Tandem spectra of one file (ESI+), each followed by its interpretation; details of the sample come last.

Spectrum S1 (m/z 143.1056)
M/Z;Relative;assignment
83.0901;14;
97.1007;36;C7H13+ (CH2O2 lost)
98.0920;8;
98.1063;8;
101.0926;7;
107.0654;6;
125.0468;9;
125.0966;100;C8H13O+ (H2O lost)
126.0999;19;
143.1018;29;
ID: Ion C8H15O2+, likely [M+H]+ of C8H14O2; structure open. Likely class: Lactones. This scan alone may not settle the call. RT 2.7 min.
Candidates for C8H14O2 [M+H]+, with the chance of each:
CCCC1CCCC(=O)O1 34%
gamma-Octanolactone, CCCCC1CCC(=O)O1 11%
not listed 55%

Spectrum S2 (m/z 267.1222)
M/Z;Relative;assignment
187.0716;11;
221.1057;5;
231.1006;8;C14H15O3+ (2 H2O lost)
249.1107;100;C14H17O4+ (H2O lost)
250.1160;17;
267.1227;9;C14H19O5+ precursor
ID: Best ion formula, uncertain: C14H19O5+. This scan alone may not settle the call. RT 2.7 min.

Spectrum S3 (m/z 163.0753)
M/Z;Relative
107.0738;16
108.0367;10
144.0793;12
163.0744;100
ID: Best ion formula, uncertain: C10H11O2+. This scan alone may not settle the call. RT 2.7 min.

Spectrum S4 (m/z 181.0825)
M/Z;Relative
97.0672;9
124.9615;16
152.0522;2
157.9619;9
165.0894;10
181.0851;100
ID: Ion formula C8H14NaO3+; adduct and structure open. This ion alone may not settle the call. RT 2.7 min.

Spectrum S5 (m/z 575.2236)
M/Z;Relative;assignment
203.1288;12;C10H19O4+
217.0386;12;
230.0759;14;
233.0320;14;C8H9O8+
237.1175;15;
250.1119;12;
261.0650;19;
261.0956;45;
262.0793;12;
263.1147;12;C11H19O7+
265.1496;12;
271.0157;17;
275.0797;13;
279.1219;14;
283.1519;15;
300.2220;16;
337.0521;26;
337.1067;100;
338.1120;57;
340.0654;14;
354.1326;12;
363.1411;25;
365.0804;13;C15H18NaO9+
365.1417;81;C22H21O5+
366.1556;27;
367.1757;24;
371.0412;13;
566.2320;14;
ID: Ion C31H36NaO9+, likely [M+Na]+ of C31H36O9; structure open. This scan alone may not settle the call. RT 2.7 min.

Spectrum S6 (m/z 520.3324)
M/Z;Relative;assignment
89.0629;12;
133.0857;33;C6H13O3+
134.0883;19;
169.0411;14;
177.0956;10;
177.1160;12;
219.1010;13;C13H15O3+
221.1415;21;
235.0484;10;
269.1348;10;
281.1324;10;
281.1699;12;
289.1253;10;
294.1086;10;
307.1438;10;
313.1849;18;C13H29O8+
337.1021;12;
353.0625;14;
353.1559;10;
365.1403;11;
409.9084;11;
415.1270;11;
498.5029;12;
499.1590;10;
503.3095;99;C22H47O12+ (NH3 lost)
504.2435;16;
504.3051;30;C21H46NO12+ (CH4 lost)
520.3278;100;C22H50NO12+ precursor
ID: Best ion formula, uncertain: C22H50NO12+. RT 2.8 min.

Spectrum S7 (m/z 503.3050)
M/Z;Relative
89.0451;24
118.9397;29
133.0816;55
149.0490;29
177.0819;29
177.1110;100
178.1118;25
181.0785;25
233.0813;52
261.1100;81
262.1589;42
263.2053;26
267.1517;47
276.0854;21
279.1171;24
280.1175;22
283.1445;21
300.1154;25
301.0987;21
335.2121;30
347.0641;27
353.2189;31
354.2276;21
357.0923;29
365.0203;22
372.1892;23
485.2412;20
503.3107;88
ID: Ion formula C22H47O12+; adduct and structure open. This scan alone may not settle the call. Much of the strong signal is not assigned to this ion. RT 2.8 min.

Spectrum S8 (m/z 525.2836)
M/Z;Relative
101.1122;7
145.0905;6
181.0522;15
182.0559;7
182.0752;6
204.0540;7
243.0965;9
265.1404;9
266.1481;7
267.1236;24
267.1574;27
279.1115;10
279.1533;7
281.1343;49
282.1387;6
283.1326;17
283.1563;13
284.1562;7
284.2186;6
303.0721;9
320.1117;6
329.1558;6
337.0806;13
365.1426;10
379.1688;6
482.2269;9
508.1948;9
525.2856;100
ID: Best ion formula, uncertain: C22H46NaO12+. This ion alone may not settle the call. RT 2.8 min.

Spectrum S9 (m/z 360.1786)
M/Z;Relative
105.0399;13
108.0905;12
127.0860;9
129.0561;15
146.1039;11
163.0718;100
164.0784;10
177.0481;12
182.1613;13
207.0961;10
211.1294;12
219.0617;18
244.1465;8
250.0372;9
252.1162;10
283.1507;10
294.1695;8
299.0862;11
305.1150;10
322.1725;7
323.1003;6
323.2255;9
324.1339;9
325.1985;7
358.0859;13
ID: Best ion formula, uncertain: C20H26NO5+. This scan alone may not settle the call. Much of the strong signal is not assigned to this ion. RT 2.8 min.

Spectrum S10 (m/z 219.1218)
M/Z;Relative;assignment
109.0745;12;
109.0993;18;
155.1006;18;
156.1073;9;
160.0996;14;
173.1162;100;C9H17O3+ (CH2O2 lost)
200.1004;9;
201.1127;33;C10H17O4+ (H2O lost)
ID: Best ion formula, uncertain: C10H19O5+. This scan alone may not settle the call. RT 2.8 min.

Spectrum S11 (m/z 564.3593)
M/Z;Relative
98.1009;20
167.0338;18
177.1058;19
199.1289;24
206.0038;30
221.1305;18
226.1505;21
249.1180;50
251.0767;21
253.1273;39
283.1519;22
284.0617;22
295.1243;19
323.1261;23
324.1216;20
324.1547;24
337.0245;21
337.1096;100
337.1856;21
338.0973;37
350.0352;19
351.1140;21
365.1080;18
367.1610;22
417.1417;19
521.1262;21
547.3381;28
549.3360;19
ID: Best ion formula, uncertain: C24H54NO13+. This scan alone may not settle the call. Much of the strong signal is not assigned to this ion. RT 2.9 min.

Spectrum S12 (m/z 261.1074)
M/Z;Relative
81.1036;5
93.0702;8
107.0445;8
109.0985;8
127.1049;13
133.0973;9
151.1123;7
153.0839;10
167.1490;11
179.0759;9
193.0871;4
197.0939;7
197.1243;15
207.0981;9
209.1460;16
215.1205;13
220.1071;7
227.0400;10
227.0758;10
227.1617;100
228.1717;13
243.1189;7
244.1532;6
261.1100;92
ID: Best ion formula, uncertain: C13H18NaO4+. This ion alone may not settle the call. Much of the strong signal is not assigned to this ion. RT 2.9 min.

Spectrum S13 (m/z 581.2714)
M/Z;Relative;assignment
249.1480;4;
265.1373;9;
267.1544;100;C13H24NaO4+
268.1089;6;
268.1606;14;
337.0953;14;C16H17O8+
338.1089;6;
339.1870;5;
ID: Best ion formula, uncertain: C31H42NaO9+. This scan alone may not settle the call. RT 2.9 min.

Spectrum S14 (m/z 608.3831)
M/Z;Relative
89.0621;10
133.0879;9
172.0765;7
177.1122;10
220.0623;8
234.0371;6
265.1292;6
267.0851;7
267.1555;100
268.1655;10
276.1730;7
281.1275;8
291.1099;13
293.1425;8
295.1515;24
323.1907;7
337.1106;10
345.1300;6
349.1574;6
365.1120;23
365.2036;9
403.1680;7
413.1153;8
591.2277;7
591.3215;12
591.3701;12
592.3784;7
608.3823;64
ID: Ion formula C26H58NO14+; adduct and structure open. This scan alone may not settle the call. Much of the strong signal is not assigned to this ion. RT 2.9 min.

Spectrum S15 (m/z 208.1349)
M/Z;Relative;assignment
92.8851;5;
95.0649;11;
95.0859;9;C7H11+
99.0458;12;C5H7O2+
109.0598;8;
119.0877;14;
120.0501;16;
120.0818;53;C8H10N+ (C4H8O2 lost)
121.0476;14;
121.1031;10;C9H13+ (C3H5NO2 lost)
123.0555;20;
123.0802;27;C8H11O+ (C4H7NO lost)
127.0697;13;
131.0824;7;
149.0949;13;C10H13O+ (C2H5NO lost)
151.1161;34;
161.1337;13;
173.1198;8;
189.1245;9;
190.0458;11;
190.1222;100;C12H16NO+ (H2O lost)
191.1435;27;
ID: Ion formula C12H18NO2+; adduct and structure open. This scan alone may not settle the call. RT 3.0 min.

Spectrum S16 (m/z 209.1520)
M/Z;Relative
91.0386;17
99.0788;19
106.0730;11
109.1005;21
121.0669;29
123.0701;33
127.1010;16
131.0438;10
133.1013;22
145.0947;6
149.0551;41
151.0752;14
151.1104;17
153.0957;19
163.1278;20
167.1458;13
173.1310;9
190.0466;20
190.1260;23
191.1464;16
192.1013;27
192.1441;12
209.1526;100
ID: Best ion formula, uncertain: C13H21O2+. This scan alone may not settle the call. Much of the strong signal is not assigned to this ion. RT 3.0 min.

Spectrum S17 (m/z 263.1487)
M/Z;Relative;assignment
85.0521;8;
93.0728;6;
97.0987;16;
123.0772;6;
127.0996;6;
153.0987;6;
161.0929;4;
163.0395;6;
171.0803;4;
171.1022;25;C9H15O3+ (C3H8O3 lost)
173.0843;5;
185.1197;8;
189.1141;47;C9H17O4+ (C3H6O2 lost)
204.0576;5;
209.1514;6;
227.1276;98;C12H19O4+ (2 H2O lost)
228.1341;21;
229.1724;5;
244.1563;8;
245.1400;100;C12H21O5+ (H2O lost)
246.1400;19;
247.1316;8;
256.1891;6;
261.1864;5;
ID: Ion C12H23O6+, likely [M+H]+ of C12H22O6; structure open. This scan alone may not settle the call. RT 3.0 min.

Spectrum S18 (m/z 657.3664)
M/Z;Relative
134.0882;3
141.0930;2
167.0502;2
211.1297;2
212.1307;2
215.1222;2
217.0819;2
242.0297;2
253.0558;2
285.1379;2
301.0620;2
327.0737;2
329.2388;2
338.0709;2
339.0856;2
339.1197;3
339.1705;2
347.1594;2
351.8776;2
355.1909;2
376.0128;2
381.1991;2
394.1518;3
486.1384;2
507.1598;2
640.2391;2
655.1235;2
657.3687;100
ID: Best ion formula, uncertain: C28H58NaO15+. This ion alone may not settle the call. RT 3.0 min.

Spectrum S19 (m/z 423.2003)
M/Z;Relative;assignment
81.0687;7;C6H9+
116.0714;8;
125.0568;8;
135.0828;8;
163.0776;14;
167.0206;9;C4H7O7+
167.0687;100;C9H11O3+
168.0713;19;
175.0698;7;
179.0695;7;C10H11O3+
180.9928;8;
193.0639;6;C14H9O+
193.0890;9;
237.1040;25;
251.1252;13;C14H19O4+
269.1477;6;
306.1326;7;
325.1432;11;C20H21O4+ (C2H10O4 lost)
328.1356;7;
355.1635;18;
356.1718;7;
371.1112;7;
372.1097;7;
387.1372;8;
387.1824;17;C22H27O6+ (2 H2O lost)
389.1928;10;
405.1896;21;C22H29O7+ (H2O lost)
406.1826;7;
ID: Best ion formula, uncertain: C22H31O8+. This ion alone may not settle the call. RT 3.0 min.

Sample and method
Species: Homo sapiens
Mass spectrometer: maXis
Preparation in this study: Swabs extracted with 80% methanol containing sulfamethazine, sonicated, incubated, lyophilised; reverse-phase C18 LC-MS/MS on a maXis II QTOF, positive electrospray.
Material: skin swab
Clinical group: deceased
Treatment: decomposition of donor body outdoors
Method: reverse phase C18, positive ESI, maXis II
Extract: 80% methanol
Title: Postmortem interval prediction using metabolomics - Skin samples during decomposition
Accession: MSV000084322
